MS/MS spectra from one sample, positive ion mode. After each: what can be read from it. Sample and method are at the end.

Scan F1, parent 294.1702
294.1706:999 <C16H24NO4+ precursor>; 276.1259:37; 276.1605:35 <C16H22NO3+ loss of H2O>; 101.0599:34 <C5H9O2+ loss of C11H15NO2>; 221.1170:30 <C13H17O3+ loss of C3H7NO>; 277.1189:25; 276.0892:22; 248.0900:15; 99.0441:14 <C5H7O2+ loss of C11H17NO2>; 241.1079:13; 234.1499:13 <C14H20NO2+ loss of C2H4O2>; 258.1491:12 <C16H20NO2+ loss of 2 H2O>; 206.1179:11 <C12H16NO2+ loss of C4H8O2>; 234.1135:11 <C13H16NO3+ loss of C3H8O>
Interpretation: Tentative composition C16H24NO4+. Estimated probability 0.89. Eluted at 132 s.

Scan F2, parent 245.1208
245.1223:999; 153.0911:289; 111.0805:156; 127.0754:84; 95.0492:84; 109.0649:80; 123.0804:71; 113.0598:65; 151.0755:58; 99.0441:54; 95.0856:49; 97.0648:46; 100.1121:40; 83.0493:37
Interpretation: By mass alone: 153.0911 C9H13O2+, 127.0754 C7H11O2+, 113.0598 C6H9O2+, 111.0805 C7H11O+, 109.0649 C7H9O+, 99.0441 C5H7O2+, 97.0648 C6H9O+, 95.0856 C7H11+, 95.0492 C6H7O+, 83.0493 C5H7O+. No confident formula. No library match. Eluted at 133 s.

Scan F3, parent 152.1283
89.0598:999 <C4H9O2+ loss of C2H9NO>; 135.1015:832 <C6H15O3+ loss of NH3>; 117.0910:222 <C6H13O2+ loss of H2O + NH3>; 91.0542:50
Interpretation: Likely 2-(2-Ethoxyethoxy)ethanol, CCOCCOCCO (C6H14O3, [M+NH4]+). Class: Organooxygen compounds. Estimated probability 0.77. Eluted at 139 s.
Chance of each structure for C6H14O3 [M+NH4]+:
- 2-(2-Ethoxyethoxy)ethanol, CCOCCOCCO (77%)
- none of these (23%)

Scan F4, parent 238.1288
88.0395:999 <C3H6NO2+ loss of C6H14O4>; 89.0598:206 <C4H9O2+ loss of C5H11NO4>; 195.1228:161 <C8H19O5+ loss of HNCO>; 133.0860:97; 220.0969:70; 192.1017:43
Interpretation: Likely 2-[2-[2-(2-hydroxyethoxy)ethoxy]ethoxy]ethyl carbamate, NC(=O)OCCOCCOCCOCCO (C9H19NO6, [M+H]+). Class: Carboxylic acids and derivatives. Estimated probability 0.74. Eluted at 130 s.
Chance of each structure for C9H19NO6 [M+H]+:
- 2-[2-[2-(2-hydroxyethoxy)ethoxy]ethoxy]ethyl carbamate, NC(=O)OCCOCCOCCOCCO (74%)
- none of these (26%)

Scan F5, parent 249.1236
249.1239:999 <C13H17N2O3+ precursor>; 231.1163:58; 231.0776:43; 231.1384:31; 232.1332:30; 205.1332:26 <C12H17N2O+ loss of CO2>; 203.1182:21 <C12H15N2O+ loss of CH2O2>; 109.0648:21 <C7H9O+ loss of C6H8N2O2>; 147.0808:15 <C10H11O+ loss of C3H6N2O2>; 99.0441:15 <C5H7O2+ loss of C8H10N2O>; 119.0855:15 <C9H11+ loss of C4H6N2O3>; 204.1020:14 <C12H14NO2+ loss of CH3NO>; 231.1510:14; 95.0491:14 <C6H7O+ loss of C7H10N2O2>
Interpretation: Tentative composition C13H17N2O3+. Estimated probability 0.63. Eluted at 130 s.

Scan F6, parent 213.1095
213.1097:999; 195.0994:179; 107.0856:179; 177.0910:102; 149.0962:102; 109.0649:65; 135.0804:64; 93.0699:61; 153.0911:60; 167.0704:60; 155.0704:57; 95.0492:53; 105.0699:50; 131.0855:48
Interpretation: Losses from the precursor: H2O to 195.0994. By mass alone: 167.0704 C9H11O3+, 155.0704 C8H11O3+. No confident formula. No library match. Eluted at 130 s.

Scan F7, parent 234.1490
234.1486:999 <C14H20NO2+ precursor>; 199.0965:298; 181.0860:170; 95.0492:88 <C6H7O+ loss of C8H13NO>; 139.0754:82 <C8H11O2+ loss of C6H9N>; 153.0911:76 <C9H13O2+ loss of C5H7N>; 163.0753:72 <C10H11O2+ loss of C4H9N>; 135.0806:71; 141.0546:61; 99.0441:61 <C5H7O2+ loss of C9H13N>; 111.0805:40 <C7H11O+ loss of C7H9NO>; 123.0441:37 <C7H7O2+ loss of C7H13N>; 111.0441:32 <C6H7O2+ loss of C8H13N>; 188.1068:29 <C12H14NO+ loss of C2H6O>
Interpretation: Composition C14H20NO2+; not identified further. Estimated probability 0.93. Eluted at 133 s.

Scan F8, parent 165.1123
103.0754:999 <C5H11O2+ loss of C2H6O2>; 89.0598:435 <C4H9O2+ loss of C3H8O2>; 123.0805:254; 136.0758:188; 119.0856:151; 137.0961:119; 148.0758:91; 147.0807:87; 105.0699:78; 143.0339:61; 95.0492:61 <C6H7O+ loss of CH10O3>; 95.0855:59; 91.0543:59; 118.0650:53
Interpretation: [M+H]+ of C7H16O4; a weak lead is Triethylene glycol monomethyl ether, COCCOCCOCCO or something close to it. Estimated probability 0.50. Eluted at 133 s.
Chance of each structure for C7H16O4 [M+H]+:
- Triethylene glycol monomethyl ether, COCCOCCOCCO (10%)
- none of these (90%)

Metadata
Source given for the study: environmental samples
Instrument: Q Exactive
Study design: Non-targeted metabolomics of dissolved organic matter extracted from seawater of a Patagonian fjord. Samples were taken at several stations and depths.
Preparation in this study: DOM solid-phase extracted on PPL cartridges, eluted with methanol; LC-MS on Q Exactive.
Sample metadata: setting: water depth 2 m; material: seawater dissolved organic matter (PPL extract); extract: PPL solid-phase extraction, methanol
Project: DOM - Patagonia Fjord
